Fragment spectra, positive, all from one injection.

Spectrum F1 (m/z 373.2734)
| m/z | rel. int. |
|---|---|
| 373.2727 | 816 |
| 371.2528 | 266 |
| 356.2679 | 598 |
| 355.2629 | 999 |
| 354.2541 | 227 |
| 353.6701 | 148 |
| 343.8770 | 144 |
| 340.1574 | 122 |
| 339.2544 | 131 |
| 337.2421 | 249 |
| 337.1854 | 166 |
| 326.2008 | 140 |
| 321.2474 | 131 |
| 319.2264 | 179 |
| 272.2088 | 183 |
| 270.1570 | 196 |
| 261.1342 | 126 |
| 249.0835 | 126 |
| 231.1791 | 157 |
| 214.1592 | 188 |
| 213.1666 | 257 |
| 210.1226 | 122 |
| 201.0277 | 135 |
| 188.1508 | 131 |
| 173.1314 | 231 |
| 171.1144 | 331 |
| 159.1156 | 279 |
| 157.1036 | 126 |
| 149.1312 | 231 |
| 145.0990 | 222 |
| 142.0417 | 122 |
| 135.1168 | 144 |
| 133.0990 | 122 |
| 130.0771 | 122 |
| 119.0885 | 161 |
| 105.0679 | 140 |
Ion formula C24H37O3+; adduct and structure open. Some main peaks are unassigned, so the spectrum may be mixed. Elutes at 4.4 min.

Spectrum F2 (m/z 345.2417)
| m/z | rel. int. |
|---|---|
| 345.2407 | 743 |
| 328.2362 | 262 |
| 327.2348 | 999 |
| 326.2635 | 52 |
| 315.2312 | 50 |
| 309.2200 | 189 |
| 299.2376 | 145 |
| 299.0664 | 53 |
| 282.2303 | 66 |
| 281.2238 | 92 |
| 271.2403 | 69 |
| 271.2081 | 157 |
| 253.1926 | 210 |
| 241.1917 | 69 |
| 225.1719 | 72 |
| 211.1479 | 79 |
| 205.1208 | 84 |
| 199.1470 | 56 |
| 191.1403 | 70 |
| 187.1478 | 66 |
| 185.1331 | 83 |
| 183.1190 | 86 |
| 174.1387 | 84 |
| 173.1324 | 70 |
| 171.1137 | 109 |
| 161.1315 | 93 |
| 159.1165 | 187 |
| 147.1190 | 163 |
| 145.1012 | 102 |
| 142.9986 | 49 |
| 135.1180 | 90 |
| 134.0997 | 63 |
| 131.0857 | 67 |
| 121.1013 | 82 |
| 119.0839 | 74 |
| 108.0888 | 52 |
Ion formula C22H33O3+; adduct and structure open. This ion alone may not settle the call. Elutes at 4.4 min.

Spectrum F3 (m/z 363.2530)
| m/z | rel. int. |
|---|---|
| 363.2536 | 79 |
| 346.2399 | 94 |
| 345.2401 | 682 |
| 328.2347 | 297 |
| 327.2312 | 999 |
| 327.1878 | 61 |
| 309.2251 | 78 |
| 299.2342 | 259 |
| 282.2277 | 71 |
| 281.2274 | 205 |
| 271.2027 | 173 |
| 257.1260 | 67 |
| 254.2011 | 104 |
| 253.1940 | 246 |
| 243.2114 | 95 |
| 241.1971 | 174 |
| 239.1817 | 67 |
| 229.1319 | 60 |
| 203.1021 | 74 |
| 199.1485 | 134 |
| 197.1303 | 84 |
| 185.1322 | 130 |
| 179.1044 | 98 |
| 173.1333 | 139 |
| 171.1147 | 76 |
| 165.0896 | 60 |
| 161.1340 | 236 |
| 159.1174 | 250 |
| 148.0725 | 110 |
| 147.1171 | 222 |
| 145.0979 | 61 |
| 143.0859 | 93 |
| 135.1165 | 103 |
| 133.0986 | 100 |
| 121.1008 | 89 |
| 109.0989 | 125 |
Ion formula C22H35O4+; adduct and structure open. This scan alone may not settle the call. Elutes at 4.4 min.

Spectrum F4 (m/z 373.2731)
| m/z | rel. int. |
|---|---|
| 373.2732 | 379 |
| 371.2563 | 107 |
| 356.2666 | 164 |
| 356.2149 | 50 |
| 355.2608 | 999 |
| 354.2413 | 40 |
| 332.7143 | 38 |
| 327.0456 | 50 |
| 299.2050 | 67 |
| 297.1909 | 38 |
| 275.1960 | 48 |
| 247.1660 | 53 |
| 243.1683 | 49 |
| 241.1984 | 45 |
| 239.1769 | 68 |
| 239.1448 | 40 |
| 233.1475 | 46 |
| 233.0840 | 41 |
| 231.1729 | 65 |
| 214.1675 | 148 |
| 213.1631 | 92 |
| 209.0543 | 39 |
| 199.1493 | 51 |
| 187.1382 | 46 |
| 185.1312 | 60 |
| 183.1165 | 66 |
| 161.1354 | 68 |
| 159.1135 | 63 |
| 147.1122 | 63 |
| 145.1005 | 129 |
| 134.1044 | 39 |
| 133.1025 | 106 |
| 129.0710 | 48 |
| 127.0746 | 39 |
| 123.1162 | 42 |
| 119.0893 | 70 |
Ion formula C24H37O3+; adduct and structure open. Elutes at 4.4 min.

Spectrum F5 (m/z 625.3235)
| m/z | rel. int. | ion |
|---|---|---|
| 625.3201 | 630 | C33H45N4O8+ (precursor) |
| 623.2750 | 62 |  |
| 623.0143 | 153 |  |
| 622.3403 | 77 |  |
| 622.2816 | 62 |  |
| 622.0299 | 873 |  |
| 619.2210 | 77 |  |
| 619.0806 | 72 |  |
| 607.3270 | 160 |  |
| 604.7120 | 84 |  |
| 540.0099 | 77 |  |
| 510.9007 | 62 |  |
| 476.0022 | 106 |  |
| 442.2466 | 65 | C28H32N3O2+ (C5H13NO6 lost) |
| 415.9661 | 64 |  |
| 335.1589 | 126 | C17H23N2O5+ |
| 329.9602 | 99 |  |
| 310.1858 | 173 |  |
| 309.1835 | 999 | C21H25O2+ |
| 307.1632 | 195 |  |
| 292.1723 | 148 |  |
| 291.1703 | 808 | C16H23N2O3+ |
| 289.1544 | 104 | C16H21N2O3+ |
| 273.1591 | 354 | C16H21N2O2+ |
| 269.9382 | 82 |  |
| 232.1604 | 67 |  |
| 225.1526 | 59 |  |
| 193.1859 | 65 |  |
| 185.1013 | 91 |  |
| 184.0973 | 400 | C9H14NO3+ |
| 182.0815 | 218 | C9H12NO3+ |
| 173.1360 | 89 |  |
| 166.0869 | 448 | C9H12NO2+ |
| 164.0759 | 86 |  |
| 148.0750 | 395 | C9H10NO+ |
| 126.0913 | 297 | C7H12NO+ |
Best ion formula, uncertain: C33H45N4O8+. This spectrum alone may not be enough to confirm it. Confidence 0.64. Elutes at 4.4 min.

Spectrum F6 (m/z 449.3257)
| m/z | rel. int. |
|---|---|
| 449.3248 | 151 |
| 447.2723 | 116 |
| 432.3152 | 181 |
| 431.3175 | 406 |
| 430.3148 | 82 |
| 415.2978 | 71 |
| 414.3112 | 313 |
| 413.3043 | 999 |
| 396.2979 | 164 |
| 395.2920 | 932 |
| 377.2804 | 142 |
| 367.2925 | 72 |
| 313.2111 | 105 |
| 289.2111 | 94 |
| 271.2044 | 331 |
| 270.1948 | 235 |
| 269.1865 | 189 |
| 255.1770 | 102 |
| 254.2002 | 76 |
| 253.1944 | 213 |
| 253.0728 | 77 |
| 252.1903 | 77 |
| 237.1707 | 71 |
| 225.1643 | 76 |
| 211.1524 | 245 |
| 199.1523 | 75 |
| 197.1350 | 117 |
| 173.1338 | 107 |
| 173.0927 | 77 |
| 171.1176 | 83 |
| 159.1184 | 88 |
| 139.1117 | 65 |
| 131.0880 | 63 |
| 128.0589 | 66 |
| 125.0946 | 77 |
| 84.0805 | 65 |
Best ion formula, uncertain: C27H45O5+. This ion alone may not settle the call. Elutes at 4.4 min.

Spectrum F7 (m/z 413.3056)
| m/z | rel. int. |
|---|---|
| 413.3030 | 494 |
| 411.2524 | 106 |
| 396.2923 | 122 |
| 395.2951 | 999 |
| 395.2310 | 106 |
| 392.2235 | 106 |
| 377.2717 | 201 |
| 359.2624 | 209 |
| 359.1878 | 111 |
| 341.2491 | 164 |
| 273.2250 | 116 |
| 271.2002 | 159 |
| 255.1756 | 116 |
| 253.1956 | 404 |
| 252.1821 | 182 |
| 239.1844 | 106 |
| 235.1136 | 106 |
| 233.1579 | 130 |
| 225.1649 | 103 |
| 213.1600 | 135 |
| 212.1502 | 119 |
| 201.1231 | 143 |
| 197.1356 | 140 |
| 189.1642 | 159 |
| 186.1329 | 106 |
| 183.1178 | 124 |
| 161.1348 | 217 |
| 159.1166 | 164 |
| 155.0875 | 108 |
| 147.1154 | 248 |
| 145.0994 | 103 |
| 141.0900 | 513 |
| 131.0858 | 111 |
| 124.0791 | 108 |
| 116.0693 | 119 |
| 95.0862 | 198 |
Ion formula C27H41O3+; adduct and structure open. This scan alone may not settle the call. Elutes at 4.4 min.

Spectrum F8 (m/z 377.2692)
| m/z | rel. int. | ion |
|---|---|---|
| 377.2669 | 148 | C23H37O4+ (precursor) |
| 360.2612 | 270 |  |
| 359.2578 | 999 | C23H35O3+ (H2O lost) |
| 342.2505 | 146 |  |
| 341.2476 | 999 | C23H33O2+ (2 H2O lost) |
| 325.2159 | 168 | C22H29O2+ (CH8O2 lost) |
| 323.2342 | 210 |  |
| 313.2546 | 57 |  |
| 305.2297 | 70 |  |
| 299.2028 | 52 |  |
| 287.2014 | 61 |  |
| 281.2275 | 95 |  |
| 270.2045 | 56 |  |
| 252.1827 | 66 |  |
| 251.1781 | 224 |  |
| 233.1510 | 80 |  |
| 221.1548 | 64 |  |
| 217.1206 | 82 |  |
| 213.1609 | 95 |  |
| 197.1335 | 83 |  |
| 196.1185 | 52 |  |
| 193.1381 | 53 |  |
| 187.1485 | 75 | C14H19+ (C9H18O4 lost) |
| 173.1303 | 89 |  |
| 171.1146 | 195 |  |
| 169.1005 | 81 | C13H13+ |
| 161.1335 | 176 |  |
| 159.1156 | 93 | C12H15+ |
| 157.1006 | 123 | C12H13+ |
| 147.1186 | 154 |  |
| 145.1029 | 62 |  |
| 133.0997 | 81 |  |
| 131.0857 | 89 | C10H11+ |
| 121.0992 | 78 |  |
| 119.0842 | 81 |  |
| 107.0869 | 110 |  |
Best ion formula, uncertain: C23H37O4+. This scan alone may not settle the call. Confidence 0.87. Elutes at 4.5 min.

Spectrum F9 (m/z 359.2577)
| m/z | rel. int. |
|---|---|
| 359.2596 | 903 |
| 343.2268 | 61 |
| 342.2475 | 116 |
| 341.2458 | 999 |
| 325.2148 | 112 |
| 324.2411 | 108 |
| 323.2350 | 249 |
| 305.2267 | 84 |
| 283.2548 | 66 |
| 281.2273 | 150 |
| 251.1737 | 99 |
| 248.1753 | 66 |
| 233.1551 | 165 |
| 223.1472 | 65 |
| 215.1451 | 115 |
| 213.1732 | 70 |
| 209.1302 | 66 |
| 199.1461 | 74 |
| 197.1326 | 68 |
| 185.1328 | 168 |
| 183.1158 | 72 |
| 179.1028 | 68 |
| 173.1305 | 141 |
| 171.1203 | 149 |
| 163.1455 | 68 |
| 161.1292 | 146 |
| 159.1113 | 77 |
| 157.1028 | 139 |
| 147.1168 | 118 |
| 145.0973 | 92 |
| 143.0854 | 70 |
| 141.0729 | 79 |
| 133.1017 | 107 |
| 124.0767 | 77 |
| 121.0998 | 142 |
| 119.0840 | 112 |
Precursor loses H2O to 341.2458. Candidate ion formulas, none certain: C23H35O3+ (score 0.88, explains 30%). Assuming C23H35O3+: fragment formulas: 343.2268 C22H31O3+, 341.2458 C23H33O2+, 325.2148 C22H29O2+, 305.2267 C23H29+, 197.1326 C15H17+, 185.1328 C14H17+, 183.1158 C14H15+, 147.1168 C11H15+, 143.0854 C11H11+, 133.1017 C10H13+. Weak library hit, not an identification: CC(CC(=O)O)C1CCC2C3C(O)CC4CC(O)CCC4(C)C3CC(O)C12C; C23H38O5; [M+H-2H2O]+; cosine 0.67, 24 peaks. Elutes at 4.5 min.

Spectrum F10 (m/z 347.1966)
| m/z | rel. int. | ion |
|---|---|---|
| 347.1964 | 999 | C19H27N2O4+ (precursor) |
| 345.2534 | 69 |  |
| 330.1746 | 49 |  |
| 327.2307 | 51 |  |
| 319.1703 | 43 |  |
| 303.1706 | 78 | C17H23N2O3+ (C2H4O lost) |
| 302.1640 | 340 |  |
| 301.1529 | 409 |  |
| 287.1390 | 99 | C16H19N2O3+ (C3H8O lost) |
| 286.1313 | 167 | C16H18N2O3+• |
| 283.1432 | 46 | C17H19N2O2+ (C2H8O2 lost) |
| 259.1409 | 51 |  |
| 258.1719 | 86 | C16H22N2O+• |
| 257.1637 | 817 | C16H21N2O+ (C3H6O3 lost) |
| 257.1319 | 79 |  |
| 253.1956 | 49 |  |
| 247.1407 | 81 |  |
| 246.1370 | 103 |  |
| 245.1300 | 212 |  |
| 243.1491 | 148 | C15H19N2O+ (C4H8O3 lost) |
| 241.1291 | 65 |  |
| 240.1437 | 51 |  |
| 240.1219 | 50 | C12H18NO4+ (C7H9N lost) |
| 231.1114 | 99 |  |
| 227.1157 | 136 | C11H17NO4+• |
| 218.1373 | 53 | C10H20NO4+ (C9H7N lost) |
| 217.1305 | 124 |  |
| 215.1544 | 41 | C14H19N2+ (C5H8O4 lost) |
| 213.1107 | 49 |  |
| 211.0856 | 41 |  |
| 200.1267 | 42 |  |
| 183.0957 | 55 |  |
| 180.0905 | 43 |  |
| 136.0759 | 56 | C8H10NO+ |
| 134.1043 | 43 |  |
| 121.0968 | 49 | C4H13N2O2+ |
Best ion formula, uncertain: C19H27N2O4+. Confidence 0.78. Elutes at 4.5 min.

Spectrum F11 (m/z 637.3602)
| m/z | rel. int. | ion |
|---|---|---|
| 637.3610 | 919 | C35H49N4O7+ (precursor) |
| 618.3054 | 45 |  |
| 594.3345 | 76 |  |
| 593.3215 | 100 |  |
| 592.3209 | 238 |  |
| 591.3176 | 852 | C33H43N4O6+ (C2H6O lost) |
| 515.2951 | 53 |  |
| 513.3050 | 47 | C28H41N4O5+ (C7H8O2 lost) |
| 469.2502 | 162 |  |
| 468.2467 | 321 |  |
| 467.2404 | 572 |  |
| 466.2336 | 999 | C26H32N3O5+ (C9H17NO2 lost) |
| 453.2251 | 87 |  |
| 452.2206 | 109 |  |
| 438.2036 | 117 | C26H30O6+• |
| 422.2452 | 46 |  |
| 395.2218 | 56 | C25H31O4+ |
| 394.2079 | 87 |  |
| 387.1895 | 193 | C21H27N2O5+ |
| 349.0630 | 56 |  |
| 345.1832 | 69 |  |
| 344.1723 | 57 |  |
| 343.1594 | 73 | C14H23N4O6+ |
| 335.2001 | 45 | C23H27O2+ |
| 329.1505 | 48 |  |
| 314.1622 | 51 |  |
| 301.1553 | 74 |  |
| 299.1387 | 145 | C17H19N2O3+ |
| 285.1614 | 58 |  |
| 285.1245 | 48 |  |
| 283.1402 | 52 | C12H19N4O4+ |
| 271.1383 | 47 |  |
| 271.1028 | 44 | C10H15N4O5+ |
| 269.1248 | 74 | C11H17N4O4+ |
| 255.1008 | 46 | C16H15O3+ |
| 243.1165 | 49 | C19H15+ |
Best ion formula, uncertain: C35H49N4O7+. Confidence 0.69. Elutes at 4.5 min.

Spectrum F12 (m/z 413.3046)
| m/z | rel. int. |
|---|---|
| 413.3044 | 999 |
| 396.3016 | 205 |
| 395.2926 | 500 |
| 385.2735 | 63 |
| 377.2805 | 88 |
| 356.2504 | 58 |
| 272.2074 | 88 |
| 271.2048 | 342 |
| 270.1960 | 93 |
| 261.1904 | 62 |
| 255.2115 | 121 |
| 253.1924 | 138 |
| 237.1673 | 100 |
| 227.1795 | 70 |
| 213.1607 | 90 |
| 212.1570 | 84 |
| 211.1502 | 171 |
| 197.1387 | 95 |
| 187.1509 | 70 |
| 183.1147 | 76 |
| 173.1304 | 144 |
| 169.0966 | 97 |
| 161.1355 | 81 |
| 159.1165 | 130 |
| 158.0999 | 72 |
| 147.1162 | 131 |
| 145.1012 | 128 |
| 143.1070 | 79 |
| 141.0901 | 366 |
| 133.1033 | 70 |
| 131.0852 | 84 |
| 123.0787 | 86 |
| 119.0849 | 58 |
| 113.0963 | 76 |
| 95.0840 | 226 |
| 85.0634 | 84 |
Ion formula C27H41O3+; adduct and structure open. Elutes at 4.5 min.

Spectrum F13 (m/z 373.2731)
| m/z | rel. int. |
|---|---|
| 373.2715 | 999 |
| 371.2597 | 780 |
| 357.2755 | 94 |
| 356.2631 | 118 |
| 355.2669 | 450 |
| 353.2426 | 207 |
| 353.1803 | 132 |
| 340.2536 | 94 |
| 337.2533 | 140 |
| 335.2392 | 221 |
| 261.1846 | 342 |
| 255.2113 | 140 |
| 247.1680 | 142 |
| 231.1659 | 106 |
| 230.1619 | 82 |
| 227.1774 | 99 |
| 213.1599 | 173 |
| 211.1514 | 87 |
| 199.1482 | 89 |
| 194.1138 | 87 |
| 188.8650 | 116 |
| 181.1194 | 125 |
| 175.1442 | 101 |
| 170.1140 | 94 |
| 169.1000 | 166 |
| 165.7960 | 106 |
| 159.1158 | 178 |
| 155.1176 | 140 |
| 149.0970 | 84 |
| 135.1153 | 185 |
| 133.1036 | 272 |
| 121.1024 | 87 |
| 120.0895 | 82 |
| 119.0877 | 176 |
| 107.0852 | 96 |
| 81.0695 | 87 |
Ion formula C24H37O3+; adduct and structure open. Elutes at 4.5 min.

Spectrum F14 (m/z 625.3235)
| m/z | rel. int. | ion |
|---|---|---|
| 625.3312 | 148 |  |
| 623.3117 | 118 |  |
| 623.0314 | 284 |  |
| 622.2974 | 70 |  |
| 622.0271 | 999 |  |
| 587.2633 | 70 |  |
| 540.0037 | 108 |  |
| 475.9870 | 150 |  |
| 412.4176 | 84 |  |
| 335.1535 | 129 | C24H19N2+ |
| 331.9545 | 80 |  |
| 309.1801 | 235 | C16H25N2O4+ |
| 307.1684 | 357 | C21H23O2+ |
| 292.1654 | 70 | C15H22N3O3+ |
| 291.1695 | 397 | C16H23N2O3+ |
| 288.9301 | 75 |  |
| 275.1699 | 70 |  |
| 274.9369 | 70 |  |
| 273.1623 | 226 | C21H21+ |
| 269.9370 | 71 |  |
| 248.9117 | 75 |  |
| 233.1023 | 66 |  |
| 184.0950 | 181 | C7H12N4O2+• |
| 183.0846 | 85 |  |
| 182.0805 | 520 | C9H12NO3+ |
| 166.0858 | 127 | C9H12NO2+ |
| 165.0716 | 85 |  |
| 164.0703 | 181 | C9H10NO2+ |
| 155.0531 | 64 |  |
| 152.0699 | 104 | C8H10NO2+ |
| 150.0915 | 249 | C9H12NO+ |
| 148.0769 | 245 |  |
| 138.0909 | 96 | C8H12NO+ |
| 127.0980 | 115 | C5H11N4+ |
| 126.0900 | 616 |  |
| 124.0733 | 230 | C5H8N4+• |
Best ion formula, uncertain: C33H45N4O8+. This spectrum alone may not be enough to confirm it. Confidence 0.56. Elutes at 4.5 min.

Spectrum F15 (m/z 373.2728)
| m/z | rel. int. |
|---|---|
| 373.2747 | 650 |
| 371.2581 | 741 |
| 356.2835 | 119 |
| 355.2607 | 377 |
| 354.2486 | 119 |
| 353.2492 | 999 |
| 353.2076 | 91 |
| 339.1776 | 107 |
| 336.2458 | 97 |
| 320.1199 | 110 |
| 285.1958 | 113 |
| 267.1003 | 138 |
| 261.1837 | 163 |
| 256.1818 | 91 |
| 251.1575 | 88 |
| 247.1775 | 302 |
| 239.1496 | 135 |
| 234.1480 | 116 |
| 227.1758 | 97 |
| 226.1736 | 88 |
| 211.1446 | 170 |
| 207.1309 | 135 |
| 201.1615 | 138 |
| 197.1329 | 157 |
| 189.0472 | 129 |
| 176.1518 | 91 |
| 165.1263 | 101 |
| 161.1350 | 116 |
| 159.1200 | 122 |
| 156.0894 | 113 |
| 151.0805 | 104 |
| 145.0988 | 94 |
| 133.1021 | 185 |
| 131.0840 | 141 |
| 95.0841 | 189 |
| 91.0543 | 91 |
Best ion formula, uncertain: C24H37O3+. Elutes at 4.5 min.

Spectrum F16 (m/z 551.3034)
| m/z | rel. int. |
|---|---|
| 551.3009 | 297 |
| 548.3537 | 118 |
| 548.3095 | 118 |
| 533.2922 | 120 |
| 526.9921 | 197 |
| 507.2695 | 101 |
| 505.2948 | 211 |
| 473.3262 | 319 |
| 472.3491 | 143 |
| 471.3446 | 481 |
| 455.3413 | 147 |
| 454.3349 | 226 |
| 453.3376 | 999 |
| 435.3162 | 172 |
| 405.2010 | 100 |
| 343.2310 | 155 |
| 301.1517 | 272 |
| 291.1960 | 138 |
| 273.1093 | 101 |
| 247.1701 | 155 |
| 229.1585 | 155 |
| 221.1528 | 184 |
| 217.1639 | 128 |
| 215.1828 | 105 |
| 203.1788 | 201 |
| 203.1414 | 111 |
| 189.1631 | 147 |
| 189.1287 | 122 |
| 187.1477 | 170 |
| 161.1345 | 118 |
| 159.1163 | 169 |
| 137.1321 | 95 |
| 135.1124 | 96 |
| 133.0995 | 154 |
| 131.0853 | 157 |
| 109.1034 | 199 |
Best ion formula, uncertain: C30H47O7S+. Elutes at 4.5 min.

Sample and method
Sample origin: Mus musculus
Acquired on: Bruker impact HD (Q-TOF)
Time: embryonic day 15.5
Study: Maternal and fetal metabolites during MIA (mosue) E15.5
Keywords: pregnancy, microbiome, fetomaternal, E15.5
